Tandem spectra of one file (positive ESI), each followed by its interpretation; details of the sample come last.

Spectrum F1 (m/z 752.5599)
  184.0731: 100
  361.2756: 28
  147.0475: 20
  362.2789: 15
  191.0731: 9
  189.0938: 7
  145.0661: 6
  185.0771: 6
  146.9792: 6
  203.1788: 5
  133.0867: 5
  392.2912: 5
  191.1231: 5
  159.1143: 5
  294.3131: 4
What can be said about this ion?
Likely formula C43H78NO7P ([M+H]+, ion C43H79NO7P+). Confidence 0.76. Observed at 527 s.
Assigned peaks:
145.0661 = C10H9O+
159.1143 = C12H15+
203.1788 = C15H23+
294.3131 = C20H40N+

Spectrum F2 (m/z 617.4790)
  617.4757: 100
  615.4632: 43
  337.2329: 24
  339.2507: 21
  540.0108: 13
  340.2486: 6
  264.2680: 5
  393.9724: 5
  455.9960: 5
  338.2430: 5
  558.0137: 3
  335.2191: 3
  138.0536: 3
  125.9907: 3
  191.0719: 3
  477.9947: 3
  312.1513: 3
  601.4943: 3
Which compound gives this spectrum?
Likely formula C36H66O6 ([M+Na]+, ion C36H66NaO6+). Observed at 527 s.

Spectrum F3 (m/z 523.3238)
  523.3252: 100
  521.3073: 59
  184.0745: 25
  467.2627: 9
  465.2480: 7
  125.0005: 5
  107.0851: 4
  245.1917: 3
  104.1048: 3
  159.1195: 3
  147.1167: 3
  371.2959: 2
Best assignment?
Mass differences fit C4H8 to 467.2627. Small ions: 104.1048 C5H14NO+. No formula scored well. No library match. Observed at 505 s.

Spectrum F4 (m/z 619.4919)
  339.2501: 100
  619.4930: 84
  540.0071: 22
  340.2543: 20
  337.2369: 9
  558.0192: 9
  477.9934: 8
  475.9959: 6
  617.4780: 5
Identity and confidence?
Likely formula C36H68O6 ([M+Na]+, ion C36H68NaO6+). Another ion of the same compound would help confirm this. Confidence 0.72. Observed at 548 s.

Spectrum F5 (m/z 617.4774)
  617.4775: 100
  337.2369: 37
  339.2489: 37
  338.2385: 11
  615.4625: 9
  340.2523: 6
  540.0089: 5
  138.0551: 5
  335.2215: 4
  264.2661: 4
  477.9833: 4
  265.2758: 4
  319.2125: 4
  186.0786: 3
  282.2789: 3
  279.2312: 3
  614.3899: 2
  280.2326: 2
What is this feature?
Likely formula C36H66O6 ([M+Na]+, ion C36H66NaO6+). Confidence 0.80. Observed at 534 s.
Assigned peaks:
319.2125 = C16H31O6+
617.4775 = C36H66NaO6+ precursor

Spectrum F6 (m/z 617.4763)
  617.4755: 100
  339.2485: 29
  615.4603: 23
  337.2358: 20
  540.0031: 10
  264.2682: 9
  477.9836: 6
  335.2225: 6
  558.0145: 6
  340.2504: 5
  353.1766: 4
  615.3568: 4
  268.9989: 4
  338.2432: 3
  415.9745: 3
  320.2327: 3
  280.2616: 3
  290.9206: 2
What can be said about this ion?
Best ion formula, uncertain: C36H66NaO6+. Observed at 529 s.

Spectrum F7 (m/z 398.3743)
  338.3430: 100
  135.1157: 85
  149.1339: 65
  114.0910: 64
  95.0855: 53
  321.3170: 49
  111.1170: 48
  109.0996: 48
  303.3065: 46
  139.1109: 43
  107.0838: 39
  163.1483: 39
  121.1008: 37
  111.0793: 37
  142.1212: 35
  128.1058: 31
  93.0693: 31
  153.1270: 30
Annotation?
Small ions: 163.1483 C12H19+, 111.1170 C8H15+. No formula scored well. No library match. Observed at 548 s.

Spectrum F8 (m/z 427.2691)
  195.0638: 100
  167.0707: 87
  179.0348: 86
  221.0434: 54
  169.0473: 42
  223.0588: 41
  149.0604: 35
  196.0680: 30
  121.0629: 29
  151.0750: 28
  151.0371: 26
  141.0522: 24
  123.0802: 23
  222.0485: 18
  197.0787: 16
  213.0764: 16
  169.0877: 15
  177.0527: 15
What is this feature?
Best ion formula, uncertain: C23H39O7+. Confidence 0.69. Observed at 500 s.
Assigned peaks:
121.0629 = C8H9O+
123.0802 = C8H11O+
141.0522 = C7H9O3+
149.0604 = C9H9O2+
151.0371 = C8H7O3+
151.0750 = C9H11O2+
167.0707 = C9H11O3+
169.0473 = C8H9O4+
177.0527 = C10H9O3+
179.0348 = C9H7O4+
195.0638 = C10H11O4+
197.0787 = C10H13O4+
213.0764 = C10H13O5+
221.0434 = C11H9O5+
223.0588 = C11H11O5+

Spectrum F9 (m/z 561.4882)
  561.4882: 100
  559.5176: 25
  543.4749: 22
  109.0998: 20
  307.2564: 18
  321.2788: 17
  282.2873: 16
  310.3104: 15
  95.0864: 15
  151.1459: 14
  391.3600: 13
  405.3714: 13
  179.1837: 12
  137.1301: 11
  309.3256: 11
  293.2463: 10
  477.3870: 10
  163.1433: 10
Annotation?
Mass differences fit H2O to 543.4749. Small ions: 95.0864 C7H11+. No formula scored well. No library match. Observed at 584 s.

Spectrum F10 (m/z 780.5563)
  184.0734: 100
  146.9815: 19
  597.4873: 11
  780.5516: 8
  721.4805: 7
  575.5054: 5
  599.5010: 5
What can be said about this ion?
Best ion formula, uncertain: C42H80NNaO8P+. Confidence 0.62. Observed at 491 s.
Assigned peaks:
146.9815 = C2H5NaO4P+
721.4805 = C39H71NaO8P+ (C3H9N lost)
780.5516 = C42H80NNaO8P+ precursor

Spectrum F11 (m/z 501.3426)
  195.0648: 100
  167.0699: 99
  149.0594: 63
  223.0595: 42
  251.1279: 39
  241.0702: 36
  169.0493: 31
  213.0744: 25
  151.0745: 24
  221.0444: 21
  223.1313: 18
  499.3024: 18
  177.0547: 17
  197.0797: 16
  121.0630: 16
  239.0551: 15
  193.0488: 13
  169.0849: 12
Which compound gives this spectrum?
Best ion formula, uncertain: C27H49O8+. Another ion of the same compound would help confirm this. Confidence 0.77. Observed at 498 s.
Assigned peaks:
121.0630 = C8H9O+
149.0594 = C9H9O2+
151.0745 = C9H11O2+
167.0699 = C9H11O3+
169.0493 = C8H9O4+
169.0849 = C9H13O3+
177.0547 = C10H9O3+
193.0488 = C10H9O4+
195.0648 = C10H11O4+
197.0797 = C10H13O4+
213.0744 = C10H13O5+
221.0444 = C11H9O5+
223.0595 = C11H11O5+
223.1313 = C13H19O3+
239.0551 = C11H11O6+
241.0702 = C11H13O6+
251.1279 = C14H19O4+

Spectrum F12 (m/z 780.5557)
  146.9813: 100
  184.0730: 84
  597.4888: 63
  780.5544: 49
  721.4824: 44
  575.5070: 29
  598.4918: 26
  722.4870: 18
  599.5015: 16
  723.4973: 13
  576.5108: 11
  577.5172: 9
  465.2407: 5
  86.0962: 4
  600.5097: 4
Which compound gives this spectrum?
Best ion formula, uncertain: C44H79NO8P+. Class: Glycerophospholipids. Confidence 0.58. Observed at 475 s.
Assigned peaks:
86.0962 = C5H12N+
465.2407 = C25H38O6P+
577.5172 = C37H69O4+
599.5015 = C39H67O4+
721.4824 = C41H70O8P+ (C3H9N lost)
723.4973 = C41H72O8P+ (C3H7N lost)
780.5544 = C44H79NO8P+ precursor

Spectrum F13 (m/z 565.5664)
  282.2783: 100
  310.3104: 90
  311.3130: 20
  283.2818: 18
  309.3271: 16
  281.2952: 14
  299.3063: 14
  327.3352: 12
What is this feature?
Likely N-[2-(hexadecanoylamino)ethyl]octadecanamide, CCCCCCCCCCCCCCCCCC(=O)NCCNC(=O)CCCCCCCCCCCCCCC or a close isomer (C36H72N2O2, [M+H]+). Confidence 0.73. Observed at 559 s.
Assigned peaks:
281.2952 = C18H37N2+
282.2783 = C18H36NO+
299.3063 = C18H39N2O+
309.3271 = C20H41N2+
310.3104 = C20H40NO+
327.3352 = C20H43N2O+
Candidates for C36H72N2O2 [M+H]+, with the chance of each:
N-[2-(hexadecanoylamino)ethyl]octadecanamide, CCCCCCCCCCCCCCCCCC(=O)NCCNC(=O)CCCCCCCCCCCCCCC 0.73
something else 0.27

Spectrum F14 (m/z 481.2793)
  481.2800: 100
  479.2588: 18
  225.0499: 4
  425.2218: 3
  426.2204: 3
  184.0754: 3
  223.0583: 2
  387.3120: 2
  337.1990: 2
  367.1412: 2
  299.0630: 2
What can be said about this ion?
Reads as siloxane background ion. This scan alone may not settle the call. Confidence 0.92. Observed at 455 s.

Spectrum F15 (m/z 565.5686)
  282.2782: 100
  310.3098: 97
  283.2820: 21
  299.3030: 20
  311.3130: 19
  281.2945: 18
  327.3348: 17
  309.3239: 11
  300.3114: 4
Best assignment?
Likely N-[2-(hexadecanoylamino)ethyl]octadecanamide, CCCCCCCCCCCCCCCCCC(=O)NCCNC(=O)CCCCCCCCCCCCCCC or a close isomer (C36H72N2O2, [M+H]+). Confidence 0.73. Observed at 558 s.
Assigned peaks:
281.2945 = C18H37N2+
282.2782 = C18H36NO+
299.3030 = C18H39N2O+
309.3239 = C20H41N2+
310.3098 = C20H40NO+
327.3348 = C20H43N2O+
Candidates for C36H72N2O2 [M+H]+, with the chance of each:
N-[2-(hexadecanoylamino)ethyl]octadecanamide, CCCCCCCCCCCCCCCCCC(=O)NCCNC(=O)CCCCCCCCCCCCCCC 0.73
something else 0.27

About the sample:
Organism: Homo sapiens
Acquired on: maXis
Study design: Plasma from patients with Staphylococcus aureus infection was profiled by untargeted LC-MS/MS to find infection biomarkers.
Material: plasma
Dataset: S aureus infection biomarkers
Tags: GNPS, Metabolomics, plasma, human
